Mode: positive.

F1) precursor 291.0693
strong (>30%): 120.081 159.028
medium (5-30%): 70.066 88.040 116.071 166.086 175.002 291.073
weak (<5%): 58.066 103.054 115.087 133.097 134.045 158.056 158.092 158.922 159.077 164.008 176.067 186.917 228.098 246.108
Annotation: Precursor loses C5H8O4 to 159.028. Main product ions: 166.086 C9H12NO2+, 120.081 C8H10N+, 70.066 C4H8N+. Tentatively Inosine, O=c1nc[nH]c2c1ncn2C1OC(CO)C(O)C1O or a related isomer (C10H12N4O5, [M+Na]+). Likely class: Purine nucleosides. (p = 0.60). RT 26 s.
Ranked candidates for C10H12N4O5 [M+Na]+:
  Inosine, O=c1nc[nH]c2c1ncn2C1OC(CO)C(O)C1O (0.41)
  O=C1N=CN=C2C1C=NN2C1OC(CO)C(O)C1O (0.04)
  2-(hydroxymethyl)-5-(7H-purin-6-yloxy)oxolane-3,4-diol, OCC1OC(Oc2ncnc3nc[nH]c23)C(O)C1O (0.03)
  not listed (0.52)

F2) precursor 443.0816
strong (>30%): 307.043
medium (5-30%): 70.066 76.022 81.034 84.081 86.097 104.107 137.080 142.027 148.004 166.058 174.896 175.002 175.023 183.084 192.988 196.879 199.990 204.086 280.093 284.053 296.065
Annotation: Small ions: 104.107 C5H14NO+, 86.097 C5H12N+, 84.081 C5H10N+, 81.034 C5H5O+, 70.066 C4H8N+. No confident formula. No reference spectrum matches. RT 26 s.

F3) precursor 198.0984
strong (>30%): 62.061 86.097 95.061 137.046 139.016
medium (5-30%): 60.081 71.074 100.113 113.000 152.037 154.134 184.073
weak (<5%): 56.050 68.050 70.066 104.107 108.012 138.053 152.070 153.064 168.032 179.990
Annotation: Small ions: 95.061 C5H7N2+, 62.061 C2H8NO+, 60.081 C3H10N+. No confident formula. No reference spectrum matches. RT 25 s.

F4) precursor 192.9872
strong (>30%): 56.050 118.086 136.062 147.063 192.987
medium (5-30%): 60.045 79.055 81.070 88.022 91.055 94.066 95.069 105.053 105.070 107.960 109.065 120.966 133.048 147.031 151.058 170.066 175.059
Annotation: No confident formula. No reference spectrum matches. RT 25 s.

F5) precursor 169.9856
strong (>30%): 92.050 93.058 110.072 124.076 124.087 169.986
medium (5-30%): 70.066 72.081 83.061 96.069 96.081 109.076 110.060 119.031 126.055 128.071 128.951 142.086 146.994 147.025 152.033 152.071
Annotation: No confident formula. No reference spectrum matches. RT 25 s.

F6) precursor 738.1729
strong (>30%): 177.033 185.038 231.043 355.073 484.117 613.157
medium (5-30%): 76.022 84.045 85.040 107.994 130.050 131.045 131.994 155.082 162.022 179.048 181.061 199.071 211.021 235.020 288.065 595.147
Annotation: Small ions: 130.050 C5H8NO3+, 85.040 C3H5N2O+, 84.045 C4H6NO+. No confident formula. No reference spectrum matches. RT 25 s.

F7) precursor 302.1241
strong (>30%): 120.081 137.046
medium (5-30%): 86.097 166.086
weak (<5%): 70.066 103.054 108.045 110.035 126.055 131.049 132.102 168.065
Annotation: Small ions: 120.081 C8H10N+, 86.097 C5H12N+. Ranked ion formulas (unconfirmed): C14H24NO2S2+ (93% of fragment height). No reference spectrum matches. RT 24 s.

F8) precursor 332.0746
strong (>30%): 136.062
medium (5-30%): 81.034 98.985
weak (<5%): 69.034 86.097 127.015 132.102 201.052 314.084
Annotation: Fragment formulas: 136.062 C5H6N5+, 81.034 C5H5O+. Tentatively Deoxyadenosine monophosphate, Nc1ncnc2c1ncn2C1CC(O)C(COP(=O)(O)O)O1 (C10H14N5O6P, [M+H]+). (p = 0.66). RT 25 s.
Ranked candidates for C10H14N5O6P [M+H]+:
  Deoxyadenosine monophosphate, Nc1ncnc2c1ncn2C1CC(O)C(COP(=O)(O)O)O1 (0.66)
  Nc1ncc2ncn(C3CC(O)C(COP(=O)(O)O)O3)c2n1 (0.03)
  not listed (0.31)

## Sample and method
Organism or sample type: Golden Syrian hamster
Instrument: Q Exactive Plus
Material: spleen
Health: infected with Leishmania donovani
Treatment: antibiotics
Method: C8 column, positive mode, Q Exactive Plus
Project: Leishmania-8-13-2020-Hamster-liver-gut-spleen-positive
